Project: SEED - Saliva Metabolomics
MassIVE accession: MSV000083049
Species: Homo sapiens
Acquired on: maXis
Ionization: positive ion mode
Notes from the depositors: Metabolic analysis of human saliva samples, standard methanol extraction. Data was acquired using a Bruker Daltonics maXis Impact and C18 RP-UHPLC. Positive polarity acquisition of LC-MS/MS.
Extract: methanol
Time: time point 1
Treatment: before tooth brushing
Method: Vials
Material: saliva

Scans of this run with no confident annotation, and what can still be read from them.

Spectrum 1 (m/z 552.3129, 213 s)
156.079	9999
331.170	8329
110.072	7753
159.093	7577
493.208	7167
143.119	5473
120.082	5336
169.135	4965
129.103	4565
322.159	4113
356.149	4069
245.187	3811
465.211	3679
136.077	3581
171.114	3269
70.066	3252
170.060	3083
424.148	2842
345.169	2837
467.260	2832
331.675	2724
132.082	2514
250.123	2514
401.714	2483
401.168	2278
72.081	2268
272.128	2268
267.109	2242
By mass alone: 169.135 C9H17N2O+, 136.077 C8H10NO+, 132.082 C9H10N+, 120.082 C8H10N+, 72.081 C4H10N+, 70.066 C4H8N+. Possible markers: 136.077 (tyrosine immonium), 120.082 (phenylalanine immonium), 70.066 (proline immonium).

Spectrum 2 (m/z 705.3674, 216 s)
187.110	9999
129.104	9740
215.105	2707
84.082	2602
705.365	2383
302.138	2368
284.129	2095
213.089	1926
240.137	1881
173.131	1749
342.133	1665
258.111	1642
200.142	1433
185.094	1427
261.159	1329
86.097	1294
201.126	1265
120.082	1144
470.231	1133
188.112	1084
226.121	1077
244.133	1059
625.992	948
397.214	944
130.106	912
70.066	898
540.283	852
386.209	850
By mass alone: 129.104 C6H13N2O+, 120.082 C8H10N+, 86.097 C5H12N+, 84.082 C5H10N+, 70.066 C4H8N+. Possible markers: 84.082 (lysine or pipecolate immonium).

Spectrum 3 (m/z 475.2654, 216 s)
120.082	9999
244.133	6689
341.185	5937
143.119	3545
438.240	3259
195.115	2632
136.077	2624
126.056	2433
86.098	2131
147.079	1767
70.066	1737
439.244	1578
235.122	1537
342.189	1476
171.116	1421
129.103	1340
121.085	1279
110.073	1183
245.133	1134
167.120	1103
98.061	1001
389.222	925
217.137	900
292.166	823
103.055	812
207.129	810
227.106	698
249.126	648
By mass alone: 167.120 C9H15N2O+, 143.119 C7H15N2O+, 136.077 C8H10NO+, 126.056 C6H8NO2+, 120.082 C8H10N+, 103.055 C8H7+, 86.098 C5H12N+, 70.066 C4H8N+. Possible markers: 136.077 (tyrosine immonium), 120.082 (phenylalanine immonium), 86.098 (leucine or isoleucine immonium). Ranked ion formulas (unconfirmed): C22H39N2O9+ 0.10.

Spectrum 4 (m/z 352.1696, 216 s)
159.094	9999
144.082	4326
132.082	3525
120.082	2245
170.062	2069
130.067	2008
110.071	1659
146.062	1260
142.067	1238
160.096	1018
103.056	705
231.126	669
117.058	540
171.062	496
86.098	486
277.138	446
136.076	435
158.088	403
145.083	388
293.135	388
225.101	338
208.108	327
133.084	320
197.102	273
Likely Trp-Phe, NC(Cc1c[nH]c2ccccc12)C(=O)NC(Cc1ccccc1)C(=O)O or a close isomer (C20H21N3O3, [M+H]+).

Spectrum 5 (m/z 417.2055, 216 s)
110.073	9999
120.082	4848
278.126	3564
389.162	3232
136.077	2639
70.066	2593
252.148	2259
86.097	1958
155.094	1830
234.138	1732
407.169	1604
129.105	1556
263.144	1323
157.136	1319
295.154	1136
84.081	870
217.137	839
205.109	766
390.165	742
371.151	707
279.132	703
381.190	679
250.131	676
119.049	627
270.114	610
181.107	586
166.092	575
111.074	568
By mass alone: 136.077 C8H10NO+, 120.082 C8H10N+, 86.097 C5H12N+, 84.081 C5H10N+, 70.066 C4H8N+. Possible markers: 136.077 (tyrosine immonium), 120.082 (phenylalanine immonium), 86.097 (leucine or isoleucine immonium).

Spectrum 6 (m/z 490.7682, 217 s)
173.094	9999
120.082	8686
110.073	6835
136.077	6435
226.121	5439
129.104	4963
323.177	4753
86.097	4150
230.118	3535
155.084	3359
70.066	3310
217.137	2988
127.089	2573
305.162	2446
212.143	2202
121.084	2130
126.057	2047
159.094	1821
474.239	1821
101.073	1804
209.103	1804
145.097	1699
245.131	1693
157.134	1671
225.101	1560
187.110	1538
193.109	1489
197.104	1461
By mass alone: 145.097 C6H13N2O2+, 136.077 C8H10NO+, 126.057 C6H8NO2+, 120.082 C8H10N+, 86.097 C5H12N+, 70.066 C4H8N+. Possible markers: 136.077 (tyrosine immonium), 120.082 (phenylalanine immonium), 86.097 (leucine or isoleucine immonium).

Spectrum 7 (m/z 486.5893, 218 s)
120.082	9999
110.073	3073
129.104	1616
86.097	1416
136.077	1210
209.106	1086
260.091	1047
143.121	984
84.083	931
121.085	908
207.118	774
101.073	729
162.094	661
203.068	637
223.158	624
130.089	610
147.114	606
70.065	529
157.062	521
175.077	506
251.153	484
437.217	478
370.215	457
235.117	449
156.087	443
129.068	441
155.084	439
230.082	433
By mass alone: 136.077 C8H10NO+, 129.104 C6H13N2O+, 120.082 C8H10N+, 101.073 C4H9N2O+, 86.097 C5H12N+, 70.065 C4H8N+. Possible markers: 120.082 (phenylalanine immonium).

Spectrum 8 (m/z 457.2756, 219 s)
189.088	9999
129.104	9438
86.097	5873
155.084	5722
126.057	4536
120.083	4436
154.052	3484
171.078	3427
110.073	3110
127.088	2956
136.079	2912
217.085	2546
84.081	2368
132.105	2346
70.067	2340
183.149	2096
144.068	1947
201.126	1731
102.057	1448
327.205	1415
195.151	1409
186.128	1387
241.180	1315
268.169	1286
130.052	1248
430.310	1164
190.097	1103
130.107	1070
By mass alone: 126.057 C6H8NO2+, 102.057 C4H8NO2+, 86.097 C5H12N+, 84.081 C5H10N+, 70.067 C4H8N+. Possible markers: 86.097 (leucine or isoleucine immonium), 84.081 (lysine or pipecolate immonium), 70.067 (proline immonium).

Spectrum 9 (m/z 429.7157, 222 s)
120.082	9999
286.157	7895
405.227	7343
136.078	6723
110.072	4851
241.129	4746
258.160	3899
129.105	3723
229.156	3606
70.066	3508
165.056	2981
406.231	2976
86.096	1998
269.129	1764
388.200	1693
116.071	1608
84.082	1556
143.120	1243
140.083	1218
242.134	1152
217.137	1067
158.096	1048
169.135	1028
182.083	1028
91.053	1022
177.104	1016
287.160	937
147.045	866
By mass alone: 169.135 C9H17N2O+, 143.120 C7H15N2O+, 120.082 C8H10N+, 116.071 C5H10NO2+, 86.096 C5H12N+, 84.082 C5H10N+, 70.066 C4H8N+. Possible markers: 120.082 (phenylalanine immonium), 86.096 (leucine or isoleucine immonium), 84.082 (lysine or pipecolate immonium).

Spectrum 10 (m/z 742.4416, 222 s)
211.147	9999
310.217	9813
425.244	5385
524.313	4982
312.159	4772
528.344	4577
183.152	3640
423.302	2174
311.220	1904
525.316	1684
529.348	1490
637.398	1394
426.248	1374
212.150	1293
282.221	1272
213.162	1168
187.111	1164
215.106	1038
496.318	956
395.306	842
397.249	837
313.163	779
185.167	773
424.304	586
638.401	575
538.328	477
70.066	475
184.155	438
Likely formula C34H59N7O11 ([M+H]+, ion C34H60N7O11+).
Annotated peaks: m/z 70.066 C4H8N+; m/z 213.162 C11H21N2O2+; m/z 282.221 C20H28N+; m/z 310.217 C21H28NO+; m/z 397.249 C24H33N2O3+; m/z 425.244 C20H33N4O6+; m/z 496.318 C24H42N5O6+; m/z 524.313 C25H42N5O7+; m/z 637.398 C31H53N6O8+

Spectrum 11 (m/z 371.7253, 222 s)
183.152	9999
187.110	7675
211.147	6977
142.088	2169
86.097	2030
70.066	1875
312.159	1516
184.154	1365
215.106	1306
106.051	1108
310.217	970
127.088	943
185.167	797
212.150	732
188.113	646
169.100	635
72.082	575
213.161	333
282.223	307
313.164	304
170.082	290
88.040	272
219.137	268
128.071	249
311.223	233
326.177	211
By mass alone: 127.088 C6H11N2O+, 86.097 C5H12N+, 72.082 C4H10N+, 70.066 C4H8N+. Possible markers: 86.097 (leucine or isoleucine immonium), 70.066 (proline immonium).

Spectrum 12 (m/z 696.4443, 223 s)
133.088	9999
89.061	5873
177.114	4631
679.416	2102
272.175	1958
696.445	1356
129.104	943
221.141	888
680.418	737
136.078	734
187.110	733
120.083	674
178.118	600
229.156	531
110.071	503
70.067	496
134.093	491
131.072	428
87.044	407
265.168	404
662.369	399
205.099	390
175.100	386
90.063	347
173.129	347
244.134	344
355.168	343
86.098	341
[M+NH4]+ of C30H62O16, probably HO-PEG15-OH, OCCOCCOCCOCCOCCOCCOCCOCCOCCOCCOCCOCCOCCOCCOCCO. A better scan would help confirm this.
Annotated peaks: m/z 87.044 C4H7O2+; m/z 89.061 C4H9O2+ (piece *CCOCCO); m/z 131.072 C6H11O3+; m/z 133.088 C6H13O3+ (piece *CCOCCOCCO); m/z 177.114 C8H17O4+ (piece *CCOCCOCCOCCO); m/z 679.416 C30H63O16+ (loss of NH3); m/z 696.445 precursor
Chance of each structure for C30H62O16 [M+NH4]+: HO-PEG15-OH, OCCOCCOCCOCCOCCOCCOCCOCCOCCOCCOCCOCCOCCOCCOCCO (0.77); not listed (0.23)

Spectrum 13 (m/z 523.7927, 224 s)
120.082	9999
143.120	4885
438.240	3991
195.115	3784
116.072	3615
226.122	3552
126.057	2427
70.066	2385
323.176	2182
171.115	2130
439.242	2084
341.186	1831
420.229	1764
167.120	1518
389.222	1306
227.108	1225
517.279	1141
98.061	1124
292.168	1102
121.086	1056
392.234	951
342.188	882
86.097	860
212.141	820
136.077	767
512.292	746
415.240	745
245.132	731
By mass alone: 136.077 C8H10NO+, 126.057 C6H8NO2+, 120.082 C8H10N+, 116.072 C5H10NO2+, 98.061 C5H8NO+, 86.097 C5H12N+, 70.066 C4H8N+. Possible markers: 120.082 (phenylalanine immonium), 70.066 (proline immonium).

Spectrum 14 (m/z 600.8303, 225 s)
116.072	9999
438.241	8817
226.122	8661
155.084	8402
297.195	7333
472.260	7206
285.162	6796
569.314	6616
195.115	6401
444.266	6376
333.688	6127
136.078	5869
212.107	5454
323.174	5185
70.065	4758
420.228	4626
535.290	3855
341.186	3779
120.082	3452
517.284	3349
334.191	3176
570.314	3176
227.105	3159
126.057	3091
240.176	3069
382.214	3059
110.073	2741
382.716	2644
By mass alone: 126.057 C6H8NO2+, 120.082 C8H10N+, 116.072 C5H10NO2+, 70.065 C4H8N+. Possible markers: 120.082 (phenylalanine immonium), 70.065 (proline immonium).

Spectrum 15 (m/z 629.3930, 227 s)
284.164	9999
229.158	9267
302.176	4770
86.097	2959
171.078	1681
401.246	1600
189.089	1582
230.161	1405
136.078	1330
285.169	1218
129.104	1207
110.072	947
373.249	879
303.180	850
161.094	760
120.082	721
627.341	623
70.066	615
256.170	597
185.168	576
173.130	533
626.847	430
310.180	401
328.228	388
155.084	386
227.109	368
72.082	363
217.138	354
By mass alone: 129.104 C6H13N2O+, 120.082 C8H10N+, 86.097 C5H12N+, 70.066 C4H8N+. Possible markers: 86.097 (leucine or isoleucine immonium).

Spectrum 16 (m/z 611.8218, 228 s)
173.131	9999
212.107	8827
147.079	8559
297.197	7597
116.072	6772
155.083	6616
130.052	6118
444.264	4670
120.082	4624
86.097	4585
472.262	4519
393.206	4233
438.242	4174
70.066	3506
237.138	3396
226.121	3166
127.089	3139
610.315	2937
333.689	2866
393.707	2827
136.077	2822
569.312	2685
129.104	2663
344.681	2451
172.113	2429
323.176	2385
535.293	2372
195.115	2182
By mass alone: 172.113 C12H14N+, 120.082 C8H10N+, 116.072 C5H10NO2+, 86.097 C5H12N+, 70.066 C4H8N+. Possible markers: 120.082 (phenylalanine immonium), 86.097 (leucine or isoleucine immonium), 70.066 (proline immonium).

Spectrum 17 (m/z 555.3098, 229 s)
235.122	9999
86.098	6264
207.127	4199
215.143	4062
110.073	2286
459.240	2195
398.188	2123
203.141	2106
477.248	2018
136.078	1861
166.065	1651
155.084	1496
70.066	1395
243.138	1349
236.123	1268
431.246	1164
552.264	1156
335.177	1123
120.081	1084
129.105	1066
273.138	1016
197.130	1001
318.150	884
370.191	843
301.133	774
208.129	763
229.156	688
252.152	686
By mass alone: 120.081 C8H10N+, 86.098 C5H12N+, 70.066 C4H8N+. Possible markers: 86.098 (leucine or isoleucine immonium).

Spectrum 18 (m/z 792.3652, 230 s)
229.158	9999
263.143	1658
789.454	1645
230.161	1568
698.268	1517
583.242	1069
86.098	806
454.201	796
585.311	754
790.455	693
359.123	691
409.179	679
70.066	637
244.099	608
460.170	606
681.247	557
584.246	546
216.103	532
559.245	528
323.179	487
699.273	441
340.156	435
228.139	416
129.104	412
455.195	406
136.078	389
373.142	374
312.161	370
By mass alone: 86.098 C5H12N+, 70.066 C4H8N+.

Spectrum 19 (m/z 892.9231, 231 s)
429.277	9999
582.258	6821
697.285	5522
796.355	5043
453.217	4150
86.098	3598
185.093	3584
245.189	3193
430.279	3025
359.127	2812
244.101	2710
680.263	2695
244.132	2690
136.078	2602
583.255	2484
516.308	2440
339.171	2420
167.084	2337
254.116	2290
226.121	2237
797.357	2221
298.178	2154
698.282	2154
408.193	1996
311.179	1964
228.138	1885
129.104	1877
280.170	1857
By mass alone: 129.104 C6H13N2O+, 86.098 C5H12N+. Possible markers: 86.098 (leucine or isoleucine immonium).
